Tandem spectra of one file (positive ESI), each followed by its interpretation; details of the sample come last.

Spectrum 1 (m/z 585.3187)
abundant (above 25% of base peak): 585.3198 [C27H50N2NaO8S+ precursor] / 526.2504 / 401.2271 / 316.2241 [C18H31NNaO2+] / 148.0040 [C2H7NNaO3S+] | less abundant (5-25%): 565.3190 / 527.2592 / 475.9998 / 456.2424 [C23H38NO6S+] / 424.2065 / 409.2092 / 402.2317 / 400.2505 / 317.2198 [C17H30N2NaO2+] / 287.2073 / 274.1183 / 256.0450 [C10H10NO7+] / 252.0756 / 220.0974 [C12H14NO3+] / 209.0442 [C10H9O5+] / 207.0610 [C6H11N2O6+] / 177.0541 [C10H9O3+] / 175.1532 / 175.1214 [C9H16N2Na+] / 175.0401 [C5H12NaO3S+] / 173.1321 [C13H17+] / 163.0379 / 159.1143 / 159.0246 / 157.1020 [C12H13+] / 147.0439 [C9H7O2+] / 144.1022 [C7H14NO2+] / 120.0801 [C8H10N+] / 116.0724 / 109.1051 / 107.0514
ID: Tentative composition C27H50N2NaO8S+. Another ion of the same compound would help confirm this. Retention 5.1 min.

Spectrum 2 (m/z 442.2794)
abundant (above 25% of base peak): 177.0566 [C13H7N+•] / 149.0627 / 148.0603 / 145.0272 / 130.0495 | less abundant (5-25%): 307.1039 / 277.1968 / 251.1878 / 248.1229 / 223.1649 / 212.1671 / 199.1324 [C11H19O3+] / 191.1052 / 189.0951 / 181.0991 / 178.0609 / 165.0899 / 161.1294 / 160.0486 / 147.1188 / 145.1020 [C11H13+] / 140.0486 / 137.0656 / 133.0942 / 131.0485 [C9H7O+] / 126.0874 / 121.1034 / 117.0373 / 116.0785 / 107.0847 [C8H11+] / 102.0498 / 97.1056 / 85.0193 / 84.0807 / 84.0420 / 81.0671
ID: Tentative composition C23H40NO7+. Retention 5.1 min.

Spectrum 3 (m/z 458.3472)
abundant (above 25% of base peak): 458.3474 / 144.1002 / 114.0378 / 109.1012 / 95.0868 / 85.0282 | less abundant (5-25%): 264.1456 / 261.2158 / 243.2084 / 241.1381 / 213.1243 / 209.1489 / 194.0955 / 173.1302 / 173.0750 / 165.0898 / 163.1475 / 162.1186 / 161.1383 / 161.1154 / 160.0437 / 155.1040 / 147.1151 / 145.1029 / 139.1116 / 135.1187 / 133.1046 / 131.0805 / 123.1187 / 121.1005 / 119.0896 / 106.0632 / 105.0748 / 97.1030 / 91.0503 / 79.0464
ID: Tentative composition C25H48NO6+. Retention 5.2 min.

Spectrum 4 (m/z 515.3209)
abundant (above 25% of base peak): 259.1808 [C16H23N2O+] / 146.0975 / 112.1122 [C7H14N+] | less abundant (5-25%): 467.2439 / 287.1807 / 260.1847 / 231.1840 / 229.1571 / 177.1545 / 160.1213 / 147.1000 / 144.0802 [C10H10N+] / 143.0741 / 126.0186 [C5H4NO3+] / 118.0724 / 116.0718 / 113.1195 / 107.0840 / 85.0321 | low abundance (below 5%): 393.1891 / 340.2854 [C20H38NO3+] / 307.0839 / 295.2147 / 288.1820 / 276.1022 [C18H14NO2+] / 221.1424 / 209.1094 / 189.1188 / 177.0548 [C10H9O3+] / 174.0953 / 148.1100 / 145.1068 / 135.1152 / 133.0994 / 129.0773 [C4H9N4O+] / 97.0643 [C6H9O+]
ID: Likely formula C28H42N4O5 ([M+H]+, ion C28H43N4O5+). Likely class: Carboxylic acids and derivatives. Retention 5.1 min.

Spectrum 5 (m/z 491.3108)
abundant (above 25% of base peak): 473.2953 / 405.2316 [C26H31NO3+•] / 404.2250 / 327.1913 [C16H27N2O5+] / 255.1694 [C13H23N2O3+] / 183.1838 / 130.0856 [C6H12NO2+] / 129.0714 / 128.0708 [C6H10NO2+] | less abundant (5-25%): 389.2130 / 377.2465 [C26H33O2+] / 367.1790 / 361.2505 / 360.2064 / 332.2221 [C20H30NO3+] / 328.1991 [C16H28N2O5+•] / 322.1808 / 304.1604 / 246.1464 / 246.1232 / 220.1346 / 218.1228 / 210.1485 [C12H20NO2+] / 194.1534 [C12H20NO+] / 192.1342 / 173.1317 [C13H17+] / 166.1605 / 145.0655 [C10H9O+] / 133.1011 [C10H13+] / 131.0858 [C10H11+] / 128.1073 [C7H14NO+] / 126.0904 [C7H12NO+] / 121.0658 [C8H9O+] / 109.1045 / 93.0749 / 84.0806 [C5H10N+]
ID: Tentative composition C27H43N2O6+. Retention 5.2 min.
Possible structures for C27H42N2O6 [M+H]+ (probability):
CC12CCC(=O)C=C1CCC1C2C(O)CC2(C)C1CCC2(O)C(=O)COC(=O)C(N)CCCCN 0.32
C=CC1(C)CC(OC(=O)NC(=O)OC2CCC(N)C2)C2(C)C(C)CCC3(CCC(=O)C32)C(C)C1O 0.03
other 0.65

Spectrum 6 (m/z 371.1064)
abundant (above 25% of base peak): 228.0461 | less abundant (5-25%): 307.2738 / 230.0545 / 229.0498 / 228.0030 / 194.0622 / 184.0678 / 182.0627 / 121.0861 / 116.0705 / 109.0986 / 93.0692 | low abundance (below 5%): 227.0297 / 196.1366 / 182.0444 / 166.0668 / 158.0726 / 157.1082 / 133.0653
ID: Small ions: 121.0861 C5H13O3+, 116.0705 C5H10NO2+, 93.0692 C7H9+. Retention 5.0 min.

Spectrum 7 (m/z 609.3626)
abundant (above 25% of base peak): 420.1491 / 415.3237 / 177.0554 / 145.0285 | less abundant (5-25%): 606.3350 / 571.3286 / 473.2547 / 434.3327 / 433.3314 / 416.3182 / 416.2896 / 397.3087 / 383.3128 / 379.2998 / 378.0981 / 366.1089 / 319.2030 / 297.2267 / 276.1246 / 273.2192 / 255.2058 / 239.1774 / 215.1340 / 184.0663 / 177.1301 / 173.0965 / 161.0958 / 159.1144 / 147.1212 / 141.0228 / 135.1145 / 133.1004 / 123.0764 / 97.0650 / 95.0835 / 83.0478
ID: Tentative composition C33H53O10+. The call may need more than this one scan. Retention 5.2 min.

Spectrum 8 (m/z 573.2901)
abundant (above 25% of base peak): 283.1638 / 170.0808 [C8H12NO3+] | less abundant (5-25%): 458.2280 [C24H32N3O6+] / 311.1612 [C15H23N2O5+] / 284.1682 / 267.1414 / 263.1377 / 239.1384 [C12H19N2O3+] / 172.0969 [C8H14NO3+] / 171.0840 / 154.0491 [C7H8NO3+] / 120.0822 / 117.0759 / 116.0698 [C5H10NO2+] / 110.0720 [C5H8N3+] | low abundance (below 5%): 267.1782 / 264.1384
ID: Tentative composition C29H41N4O8+. This scan alone may not settle the call. Retention 5.1 min.

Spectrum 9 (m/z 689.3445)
abundant (above 25% of base peak): 463.2708 / 462.2676 [C26H40NO4S+] / 337.2522 / 192.0653 [C10H10NO3+] | less abundant (5-25%): 464.2683 [C22H42NO7S+] / 338.2556 / 320.2441 [C16H34NO5+] / 319.2423 / 227.1449 / 213.1632 [C16H21+] / 208.0636 [C7H14NO4S+] / 174.0561 / 146.0603 [C9H8NO+] / 126.0220 [C2H8NO3S+] | low abundance (below 5%): 480.2743 [C29H38NO5+] / 227.1768
ID: Tentative composition C36H53N2O9S+. Retention 5.3 min.
Possible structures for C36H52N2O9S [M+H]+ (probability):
CC(CCC(=O)NCCS(=O)(=O)O)C1CCC2C3C(O)CC4CC(OC(=O)CC5C(=O)Nc6ccccc65)CCC4(C)C3CC(O)C12C (in silico) 0.16
other 0.84

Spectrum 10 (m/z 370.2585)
abundant (above 25% of base peak): 149.1316 [C11H17+] | less abundant (5-25%): 370.2597 [C20H36NO5+ precursor] / 322.2197 / 306.1056 / 264.0120 / 241.0958 / 211.1470 / 209.1513 / 196.1299 / 191.1416 / 178.1352 / 174.0680 / 173.1326 [C13H17+] / 163.1498 / 153.0836 / 150.1358 / 150.1197 / 147.1173 [C11H15+] / 144.1030 / 139.0736 / 135.0847 / 133.1060 / 131.0894 / 130.0770 / 125.0618 / 122.0318 / 121.0986 / 121.0676 / 107.0848 [C8H11+] / 102.0630 / 95.0822 / 93.0714 / 85.0281 [C4H5O2+] | low abundance (below 5%): 327.0890 / 326.0958 / 125.0449 [C3H9O5+]
ID: Tentative composition C20H36NO5+. This scan alone may not settle the call. Retention 5.3 min.

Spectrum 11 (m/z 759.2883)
abundant (above 25% of base peak): 584.2550 / 583.2545 / 297.1208 [C14H19NO6+•] | less abundant (5-25%): 742.2723 / 585.2557 / 527.2758 / 514.2183 / 500.2576 [C35H34NO2+] / 470.2401 / 450.7537 / 377.2787 / 337.0970 [C22H13N2O2+] / 325.1100 / 323.0871 [C14H15N2O7+] / 321.1125 / 298.1267 / 293.1006 / 287.1832 / 280.2636 / 276.1667 / 271.1262 / 267.1158 [C21H15+] / 263.1342 [C9H19N4O5+] / 237.2248 / 223.1221 [C15H15N2+] / 213.1208 / 207.0640 [C9H9N3O3+•] / 202.1667 / 187.1404 / 177.0518 / 164.0241 / 162.0539 / 147.0475 / 145.0483 / 118.9848 / 97.0284 [C5H5O2+]
ID: Likely formula C39H42N4O12 ([M+H]+, ion C39H43N4O12+). Likely class: Tetrapyrroles and derivatives. This scan alone may not settle the call. Retention 5.0 min.

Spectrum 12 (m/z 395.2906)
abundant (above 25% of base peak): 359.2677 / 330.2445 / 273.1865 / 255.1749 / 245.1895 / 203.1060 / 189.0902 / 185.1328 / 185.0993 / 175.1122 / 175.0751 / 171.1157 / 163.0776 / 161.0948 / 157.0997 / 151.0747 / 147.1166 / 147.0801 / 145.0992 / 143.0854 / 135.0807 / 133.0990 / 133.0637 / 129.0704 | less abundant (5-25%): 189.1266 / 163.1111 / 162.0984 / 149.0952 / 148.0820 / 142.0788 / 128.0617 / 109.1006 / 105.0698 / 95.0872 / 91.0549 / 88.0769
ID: Candidate ion formulas, none certain: C22H39N2O4+, score 0.41. Small ions: 147.1166 C11H15+, 143.0854 C11H11+, 135.0807 C9H11O+, 129.0704 C10H9+, 109.1006 C8H13+, 105.0698 C8H9+, 91.0549 C7H7+. Retention 5.2 min.

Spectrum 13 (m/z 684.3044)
abundant (above 25% of base peak): 508.2769 [C23H42NO11+] / 358.2039 [C18H32NO4S+] / 234.0797 [C9H16NO4S+] / 191.1078 / 151.0760 [C9H11O2+] | less abundant (5-25%): 510.2852 [C30H40NO6+] / 383.2654 [C18H39O8+] / 365.2422 / 360.1925 / 327.1100 [C12H23O8S+] / 302.1412 [C14H24NO4S+] / 291.0838 [C19H15OS+] / 290.1407 [C13H24NO4S+] / 276.1259 [C12H22NO4S+] / 262.1150 / 248.0899 / 247.0980 / 245.1887 / 222.0799 [C8H16NO4S+] / 219.1355 / 217.1206 / 217.0888 [C10H17O3S+] / 215.1840 / 208.0669 / 206.1281 / 205.1229 [C13H17O2+] / 203.1087 / 192.1095 / 177.1292 / 177.0959 / 175.1140 / 175.0762 [C11H11O2+] / 149.1320 [C11H17+] / 126.0230 | low abundance (below 5%): 152.0779 / 147.1214
ID: Tentative composition C33H50NO12S+. Retention 5.1 min.
Possible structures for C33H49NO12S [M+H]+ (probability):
CC(=CCCC1(C)CCc2cc(OC3OC(C(=O)O)C(O)C(O)C3O)c(C)c(C)c2O1)CCC=C(C)CCC(=O)NCCS(=O)(=O)O (in silico) 0.12
other 0.88

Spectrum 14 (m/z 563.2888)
abundant (above 25% of base peak): 263.1396 [C14H19N2O3+] / 253.1552 [C13H21N2O3+] / 225.1600 [C12H21N2O2+] / 181.1339 [C10H17N2O+] | less abundant (5-25%): 561.3278 / 436.3064 [C25H42NO5+] / 400.2250 / 274.1634 / 273.1613 / 264.1448 / 254.1581 / 226.1627 / 209.1283 [C11H17N2O2+] / 169.1370 / 126.0246 / 121.0841 / 120.0816 [C8H10N+] / 116.0703 [C5H10NO2+] | low abundance (below 5%): 435.3352 / 401.2270 [C23H33N2O2S+] / 315.0924 / 301.1575 / 275.1642 / 191.1602 / 177.0590 [C7H13O3S+] / 159.1183 / 152.1146 / 110.0689
ID: Tentative composition C28H43N4O6S+. Retention 4.9 min.

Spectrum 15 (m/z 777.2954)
abundant (above 25% of base peak): 300.1418 / 299.1371 [C14H21NO6+•] | less abundant (5-25%): 479.1714 / 304.1407 / 303.1381 [C21H19O2+] / 285.1211 [C13H19NO6+•] / 177.0565 [C13H7N+•] | low abundance (below 5%): 461.1499 / 461.1206 [C21H21N2O10+] / 366.1856 / 299.0878 [C12H15N2O7+] / 243.1054 / 229.1501 / 213.1223 / 196.0562 [C4H10N3O6+] / 173.0885
ID: Likely formula C39H44N4O13 ([M+H]+, ion C39H45N4O13+). This scan alone may not settle the call. Retention 5.0 min.

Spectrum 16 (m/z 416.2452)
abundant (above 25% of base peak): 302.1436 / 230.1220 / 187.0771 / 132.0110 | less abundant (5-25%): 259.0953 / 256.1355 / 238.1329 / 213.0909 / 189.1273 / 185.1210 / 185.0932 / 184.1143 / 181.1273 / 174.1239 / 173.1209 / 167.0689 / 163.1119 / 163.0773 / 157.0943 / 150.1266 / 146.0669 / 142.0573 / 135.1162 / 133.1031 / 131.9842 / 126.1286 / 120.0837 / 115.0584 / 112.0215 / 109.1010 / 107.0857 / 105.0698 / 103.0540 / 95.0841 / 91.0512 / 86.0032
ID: Tentative composition C21H38NO5S+. This scan alone may not settle the call. Retention 5.1 min.

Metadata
Source: Mus musculus
Instrument: maXis
Preparation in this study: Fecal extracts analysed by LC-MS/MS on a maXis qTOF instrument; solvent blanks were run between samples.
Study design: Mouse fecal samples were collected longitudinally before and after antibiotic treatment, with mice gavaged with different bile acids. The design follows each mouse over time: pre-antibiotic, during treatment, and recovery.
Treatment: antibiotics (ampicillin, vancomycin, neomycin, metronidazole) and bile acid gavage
Time: week 2, t=0
Material: feces
Method: maXis qTOF, LC-MS/MS
Title: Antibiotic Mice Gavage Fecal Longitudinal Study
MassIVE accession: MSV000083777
